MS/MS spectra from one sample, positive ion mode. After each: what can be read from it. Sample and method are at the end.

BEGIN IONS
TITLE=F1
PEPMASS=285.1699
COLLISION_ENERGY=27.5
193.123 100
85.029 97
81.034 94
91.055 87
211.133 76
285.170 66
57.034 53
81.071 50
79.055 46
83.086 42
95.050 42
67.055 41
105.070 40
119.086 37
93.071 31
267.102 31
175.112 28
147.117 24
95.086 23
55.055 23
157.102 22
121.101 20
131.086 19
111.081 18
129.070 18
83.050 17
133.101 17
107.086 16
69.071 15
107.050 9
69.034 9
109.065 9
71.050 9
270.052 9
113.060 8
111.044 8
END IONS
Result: C15H25O5+; most likely C15H24O5 as [M+H]+. No structure assigned. Likely class: Fatty Acyls.
Annotated peaks: 55.055 C4H7+; 57.034 C3H5O+; 67.055 C5H7+; 69.034 C4H5O+; 69.071 C5H9+; 71.050 C4H7O+; 79.055 C6H7+; 81.034 C5H5O+; 81.071 C6H9+; 83.050 C5H7O+; 83.086 C6H11+; 85.029 C4H5O2+; 91.055 C7H7+; 93.071 C7H9+; 95.050 C6H7O+; 95.086 C7H11+; 105.070 C8H9+; 107.050 C7H7O+; 107.086 C8H11+; 109.065 C7H9O+; 111.044 C6H7O2+; 111.081 C7H11O+; 113.060 C6H9O2+; 119.086 C9H11+; 121.101 C9H13+; 129.070 C10H9+; 131.086 C10H11+; 133.101 C10H13+; 147.117 C11H15+; 157.102 C12H13+; 175.112 C12H15O+; 193.123 C12H17O2+; 211.133 C12H19O3+; 285.170 C15H25O5+ (precursor)
Possible structures for C15H24O5 [M+H]+ (probability): O=C(CCCCCCCc1ccco1)OCC(O)CO (in silico) (0.11); CCC=CCC1C(=O)CCC1CC(=O)OCC(O)CO (0.10); other (0.79)

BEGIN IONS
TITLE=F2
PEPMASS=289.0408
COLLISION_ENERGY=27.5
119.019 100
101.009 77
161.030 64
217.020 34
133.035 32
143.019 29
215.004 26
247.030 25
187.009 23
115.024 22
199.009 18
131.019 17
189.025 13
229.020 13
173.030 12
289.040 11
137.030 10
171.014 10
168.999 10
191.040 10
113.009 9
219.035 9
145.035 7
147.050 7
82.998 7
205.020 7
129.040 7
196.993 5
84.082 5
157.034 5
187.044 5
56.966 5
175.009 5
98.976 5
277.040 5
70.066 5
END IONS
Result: Neutral losses: C2H2O to 247.030, C2H4O2 to 229.020. Formula: undetermined. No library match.

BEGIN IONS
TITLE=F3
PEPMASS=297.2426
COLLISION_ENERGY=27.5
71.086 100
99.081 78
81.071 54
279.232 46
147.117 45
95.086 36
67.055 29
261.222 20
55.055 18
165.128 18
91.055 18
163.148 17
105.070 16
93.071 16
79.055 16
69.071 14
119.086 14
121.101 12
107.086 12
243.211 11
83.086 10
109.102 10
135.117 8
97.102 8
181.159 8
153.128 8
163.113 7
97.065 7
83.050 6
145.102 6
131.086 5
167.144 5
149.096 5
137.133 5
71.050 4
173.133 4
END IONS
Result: Tentatively the lipid FA 18:2;O (C18H32O3, [M+H]+).
Annotated peaks: 55.055 C4H7+; 67.055 C5H7+; 69.071 C5H9+; 71.050 C4H7O+; 71.086 C5H11+; 79.055 C6H7+; 81.071 C6H9+; 83.050 C5H7O+; 83.086 C6H11+; 91.055 C7H7+; 93.071 C7H9+; 95.086 C7H11+; 97.065 C6H9O+; 97.102 C7H13+; 99.081 C6H11O+; 105.070 C8H9+; 107.086 C8H11+; 109.102 C8H13+; 119.086 C9H11+; 121.101 C9H13+; 131.086 C10H11+; 135.117 C10H15+; 137.133 C10H17+; 145.102 C11H13+; 147.117 C11H15+; 149.096 C10H13O+; 153.128 C10H17O+; 163.113 C11H15O+; 163.148 C12H19+; 165.128 C11H17O+; 167.144 C11H19O+; 181.159 C12H21O+; 243.211 C18H27+; 261.222 C18H29O+; 279.232 C18H31O2+

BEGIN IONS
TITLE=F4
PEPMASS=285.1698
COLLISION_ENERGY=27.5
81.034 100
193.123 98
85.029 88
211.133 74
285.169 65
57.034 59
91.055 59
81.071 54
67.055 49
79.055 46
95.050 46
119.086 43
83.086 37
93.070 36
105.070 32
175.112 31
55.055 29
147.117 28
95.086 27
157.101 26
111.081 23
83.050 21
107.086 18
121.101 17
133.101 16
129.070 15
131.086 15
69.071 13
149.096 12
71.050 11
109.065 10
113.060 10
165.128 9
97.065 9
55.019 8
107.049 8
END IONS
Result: C15H25O5+; most likely C15H24O5 as [M+H]+. No structure assigned. Likely class: Fatty Acyls.
Annotated peaks: 55.019 C3H3O+; 55.055 C4H7+; 57.034 C3H5O+; 67.055 C5H7+; 69.071 C5H9+; 71.050 C4H7O+; 79.055 C6H7+; 81.034 C5H5O+; 81.071 C6H9+; 83.050 C5H7O+; 83.086 C6H11+; 85.029 C4H5O2+; 91.055 C7H7+; 93.070 C7H9+; 95.050 C6H7O+; 95.086 C7H11+; 97.065 C6H9O+; 105.070 C8H9+; 107.049 C7H7O+; 107.086 C8H11+; 109.065 C7H9O+; 111.081 C7H11O+; 113.060 C6H9O2+; 119.086 C9H11+; 121.101 C9H13+; 129.070 C10H9+; 131.086 C10H11+; 133.101 C10H13+; 147.117 C11H15+; 149.096 C10H13O+; 157.101 C12H13+; 165.128 C11H17O+; 175.112 C12H15O+; 193.123 C12H17O2+; 211.133 C12H19O3+; 285.169 C15H25O5+ (precursor)
Possible structures for C15H24O5 [M+H]+ (probability): O=C(CCCCCCCc1ccco1)OCC(O)CO (in silico) (0.11); CCC=CCC1C(=O)CCC1CC(=O)OCC(O)CO (0.10); other (0.79)

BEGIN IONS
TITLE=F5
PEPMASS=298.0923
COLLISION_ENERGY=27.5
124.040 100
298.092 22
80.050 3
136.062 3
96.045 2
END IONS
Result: Best ion formula, uncertain: C13H16NO7+.
Annotated peaks: 124.040 C6H6NO2+; 298.092 C13H16NO7+ (precursor)

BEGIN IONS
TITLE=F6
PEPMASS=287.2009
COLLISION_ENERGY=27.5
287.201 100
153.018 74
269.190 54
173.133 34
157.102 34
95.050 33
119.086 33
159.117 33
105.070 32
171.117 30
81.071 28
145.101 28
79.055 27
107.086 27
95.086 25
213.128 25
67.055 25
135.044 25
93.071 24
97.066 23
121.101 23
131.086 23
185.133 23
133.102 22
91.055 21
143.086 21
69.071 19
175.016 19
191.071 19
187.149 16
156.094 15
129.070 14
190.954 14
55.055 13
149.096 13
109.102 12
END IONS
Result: Composition C19H27O2+; not identified further.
Annotated peaks: 55.055 C4H7+; 67.055 C5H7+; 69.071 C5H9+; 79.055 C6H7+; 81.071 C6H9+; 91.055 C7H7+; 93.071 C7H9+; 95.050 C6H7O+; 95.086 C7H11+; 97.066 C6H9O+; 105.070 C8H9+; 107.086 C8H11+; 109.102 C8H13+; 119.086 C9H11+; 121.101 C9H13+; 129.070 C10H9+; 131.086 C10H11+; 133.102 C10H13+; 135.044 C8H7O2+; 143.086 C11H11+; 145.101 C11H13+; 149.096 C10H13O+; 156.094 C12H12+•; 157.102 C12H13+; 159.117 C12H15+; 171.117 C13H15+; 173.133 C13H17+; 185.133 C14H17+; 187.149 C14H19+; 213.128 C15H17O+; 269.190 C19H25O+; 287.201 C19H27O2+ (precursor)
Possible structures for C19H26O2 [M+H]+ (probability): 4-Androstene-3,17-dione, CC12CCC3C(CCC4=CC(=O)CCC43C)C1CCC2=O (0.20); CC(C=CC1=C(C)C(=O)CC1(C)C)=CC=CC(C)=CCO (0.06); C=C(C)C1CCC(C)=CCCC(C)=CC(O)CC#CC1=O (0.04); other (0.70)

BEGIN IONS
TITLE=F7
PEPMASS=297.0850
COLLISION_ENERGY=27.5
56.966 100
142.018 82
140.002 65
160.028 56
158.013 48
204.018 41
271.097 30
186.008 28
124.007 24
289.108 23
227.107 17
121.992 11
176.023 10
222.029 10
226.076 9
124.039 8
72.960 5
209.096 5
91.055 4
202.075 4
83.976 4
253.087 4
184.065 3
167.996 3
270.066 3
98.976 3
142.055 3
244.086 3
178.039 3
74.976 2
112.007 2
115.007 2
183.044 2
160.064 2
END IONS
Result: Reads as calcium adduct ion (CaC7H19N3O7+).

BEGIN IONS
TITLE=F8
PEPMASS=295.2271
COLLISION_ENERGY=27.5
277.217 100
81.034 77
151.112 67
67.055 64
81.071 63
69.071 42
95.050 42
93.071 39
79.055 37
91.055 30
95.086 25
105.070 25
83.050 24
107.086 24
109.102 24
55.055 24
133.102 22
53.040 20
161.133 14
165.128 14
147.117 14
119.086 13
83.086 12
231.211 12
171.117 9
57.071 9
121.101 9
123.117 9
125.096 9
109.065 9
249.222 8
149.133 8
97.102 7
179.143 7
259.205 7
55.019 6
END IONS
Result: Tentatively the lipid FA 18:3;O (C18H30O3, [M+H]+).
Annotated peaks: 53.040 C4H5+; 55.019 C3H3O+; 55.055 C4H7+; 57.071 C4H9+; 67.055 C5H7+; 69.071 C5H9+; 79.055 C6H7+; 81.034 C5H5O+; 81.071 C6H9+; 83.050 C5H7O+; 83.086 C6H11+; 91.055 C7H7+; 93.071 C7H9+; 95.050 C6H7O+; 95.086 C7H11+; 97.102 C7H13+; 105.070 C8H9+; 107.086 C8H11+; 109.065 C7H9O+; 109.102 C8H13+; 119.086 C9H11+; 121.101 C9H13+; 123.117 C9H15+; 125.096 C8H13O+; 133.102 C10H13+; 147.117 C11H15+; 149.133 C11H17+; 151.112 C10H15O+; 161.133 C12H17+; 165.128 C11H17O+; 179.143 C12H19O+; 231.211 C17H27+; 249.222 C17H29O+; 259.205 C18H27O+; 277.217 C18H29O2+

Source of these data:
Study organism: Juncus setchuensis
MS platform: Q Exactive
Title: Reference metabolome of Juncus setchuensis, several tissues, redundant spectra removed
